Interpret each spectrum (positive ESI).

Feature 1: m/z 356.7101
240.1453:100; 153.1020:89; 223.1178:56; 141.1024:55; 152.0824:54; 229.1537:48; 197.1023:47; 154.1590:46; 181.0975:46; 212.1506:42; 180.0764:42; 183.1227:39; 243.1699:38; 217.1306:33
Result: Fragments with one fitting formula: 154.1590 C10H20N+. Retention 3.7 min.

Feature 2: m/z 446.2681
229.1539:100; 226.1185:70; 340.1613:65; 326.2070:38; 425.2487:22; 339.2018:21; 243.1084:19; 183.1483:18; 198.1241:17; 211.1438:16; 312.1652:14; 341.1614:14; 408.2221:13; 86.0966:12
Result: Fragments with one fitting formula: 86.0966 C5H12N+. Retention 3.7 min.

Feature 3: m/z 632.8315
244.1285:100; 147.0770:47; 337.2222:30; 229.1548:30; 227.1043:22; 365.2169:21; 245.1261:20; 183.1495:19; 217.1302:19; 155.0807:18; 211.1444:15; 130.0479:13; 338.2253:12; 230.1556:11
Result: Not annotated. Retention 3.8 min.

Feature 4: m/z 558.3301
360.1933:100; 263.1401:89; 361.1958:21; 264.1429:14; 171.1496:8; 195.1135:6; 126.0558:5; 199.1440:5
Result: Likely CC(C)C(N)C(=O)NC(C(=O)N1CCCC1C(=O)N1CCCC1C(=O)NC(Cc1ccccc1)C(=O)O)C(C)C or a close isomer (C29H43N5O6, [M+H]+). Retention 3.6 min.
Chance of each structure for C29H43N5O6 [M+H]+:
- CC(C)C(N)C(=O)NC(C(=O)N1CCCC1C(=O)N1CCCC1C(=O)NC(Cc1ccccc1)C(=O)O)C(C)C, p=0.79
- not listed, p=0.21

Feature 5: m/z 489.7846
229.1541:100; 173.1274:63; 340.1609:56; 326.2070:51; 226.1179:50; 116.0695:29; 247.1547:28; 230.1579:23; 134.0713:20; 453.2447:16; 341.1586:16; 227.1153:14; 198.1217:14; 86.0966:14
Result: Fragments with one fitting formula: 116.0695 C5H10NO2+, 86.0966 C5H12N+. Retention 3.8 min.

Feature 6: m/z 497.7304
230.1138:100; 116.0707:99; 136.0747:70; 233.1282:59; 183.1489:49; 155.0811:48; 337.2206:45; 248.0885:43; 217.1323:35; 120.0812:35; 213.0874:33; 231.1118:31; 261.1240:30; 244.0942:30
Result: Fragments with one fitting formula: 116.0707 C5H10NO2+. Retention 3.8 min.

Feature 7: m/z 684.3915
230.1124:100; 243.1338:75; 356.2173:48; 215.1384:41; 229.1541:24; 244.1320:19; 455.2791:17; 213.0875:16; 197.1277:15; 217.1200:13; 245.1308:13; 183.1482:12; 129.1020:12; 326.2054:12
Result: C31H54N7O10+; most likely C31H53N7O10 as [M+H]+. No structure assigned. A better scan would help confirm this. Retention 3.3 min.

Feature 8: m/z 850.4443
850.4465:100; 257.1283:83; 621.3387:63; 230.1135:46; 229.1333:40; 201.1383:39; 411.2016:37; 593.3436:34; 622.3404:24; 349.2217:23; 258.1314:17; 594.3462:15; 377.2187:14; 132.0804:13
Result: Best ion formula, uncertain: C42H60N9O10+. Retention 3.7 min.

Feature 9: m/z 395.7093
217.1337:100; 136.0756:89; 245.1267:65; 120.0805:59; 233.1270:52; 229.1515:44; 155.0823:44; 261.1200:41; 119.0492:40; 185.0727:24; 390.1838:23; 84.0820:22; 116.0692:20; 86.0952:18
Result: Fragments with one fitting formula: 116.0692 C5H10NO2+, 86.0952 C5H12N+, 84.0820 C5H10N+. Retention 4.0 min.

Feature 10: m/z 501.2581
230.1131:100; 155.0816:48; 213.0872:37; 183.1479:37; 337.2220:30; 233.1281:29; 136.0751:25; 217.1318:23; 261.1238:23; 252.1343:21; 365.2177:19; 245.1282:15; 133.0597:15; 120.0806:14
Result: Not annotated. Retention 3.8 min.

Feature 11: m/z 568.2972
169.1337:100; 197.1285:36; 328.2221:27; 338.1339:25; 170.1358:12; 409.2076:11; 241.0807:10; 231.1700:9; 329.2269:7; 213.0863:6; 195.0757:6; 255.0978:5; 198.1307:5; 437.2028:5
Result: C26H42N5O9+; most likely C26H41N5O9 as [M+H]+. No structure assigned. Retention 3.4 min.

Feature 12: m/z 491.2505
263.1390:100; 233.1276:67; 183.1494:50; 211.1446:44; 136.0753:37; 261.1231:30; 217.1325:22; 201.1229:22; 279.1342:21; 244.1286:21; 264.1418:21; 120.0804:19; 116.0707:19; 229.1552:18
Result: C24H35N4O7+; most likely C24H34N4O7 as [M+H]+. No structure assigned. A better scan would help confirm this. Retention 3.2 min.
Chance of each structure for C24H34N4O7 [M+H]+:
- CC(C)C(NC(=O)C(N)CCC(=O)O)C(=O)N1CCCC1C(=O)NC(Cc1ccccc1)C(=O)O (in silico), p=0.08
- CCC(C)C(NC(=O)C(N)CC(=O)O)C(=O)N1CCCC1C(=O)NC(Cc1ccccc1)C(=O)O, p=0.07
- not listed, p=0.85

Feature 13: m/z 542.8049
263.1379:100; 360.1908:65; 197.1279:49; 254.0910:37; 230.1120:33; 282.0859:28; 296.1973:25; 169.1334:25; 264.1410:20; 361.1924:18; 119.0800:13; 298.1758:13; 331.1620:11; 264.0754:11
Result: Fragments with one fitting formula: 119.0800 C4H11N2O2+. Retention 4.0 min.

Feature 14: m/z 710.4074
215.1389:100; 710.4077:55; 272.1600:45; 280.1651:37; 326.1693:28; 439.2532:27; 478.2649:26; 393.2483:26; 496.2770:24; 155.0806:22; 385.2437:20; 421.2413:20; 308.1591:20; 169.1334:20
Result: [M+H]+ of C33H55N7O10; a weak lead is CC(C)CC(NC(=O)C(NC(=O)C1CCCN1C(=O)C(N)CCC(=O)O)C(C)C)C(=O)NCC(=O)N1CCCC1C(=O)NC(C(=O)O)C(C)C or something close to it. Retention 3.4 min.
Chance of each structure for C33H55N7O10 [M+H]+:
- CC(C)CC(NC(=O)C(NC(=O)C1CCCN1C(=O)C(N)CCC(=O)O)C(C)C)C(=O)NCC(=O)N1CCCC1C(=O)NC(C(=O)O)C(C)C, p=0.66
- not listed, p=0.34

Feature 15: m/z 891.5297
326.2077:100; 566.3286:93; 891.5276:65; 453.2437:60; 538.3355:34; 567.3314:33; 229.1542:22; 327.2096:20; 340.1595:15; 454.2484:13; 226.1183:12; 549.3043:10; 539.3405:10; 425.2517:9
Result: [M+H]+ of C42H70N10O11; a weak lead is CCC(C)C(NC(=O)C(CC(N)=O)NC(=O)C(CCC(N)=O)NC(=O)C1CCCN1C(=O)C(N)CC(C)C)C(=O)N1CCCC1C(=O)N1CCCC1C(=O)NC(CC(C)C)C(=O)O or something close to it. Retention 3.7 min.
Chance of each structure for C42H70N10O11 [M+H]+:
- CCC(C)C(NC(=O)C(CC(N)=O)NC(=O)C(CCC(N)=O)NC(=O)C1CCCN1C(=O)C(N)CC(C)C)C(=O)N1CCCC1C(=O)N1CCCC1C(=O)NC(CC(C)C)C(=O)O, p=0.13
- not listed, p=0.87

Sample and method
Source given for the study: environmental samples
Acquired on: maXis
Preparation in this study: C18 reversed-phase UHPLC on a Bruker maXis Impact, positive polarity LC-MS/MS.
Material: bacterial isolate
Setting: cave
Data set: Cave Bacteria Metabolic Profiling
Keywords: Cave Bacteria
Repository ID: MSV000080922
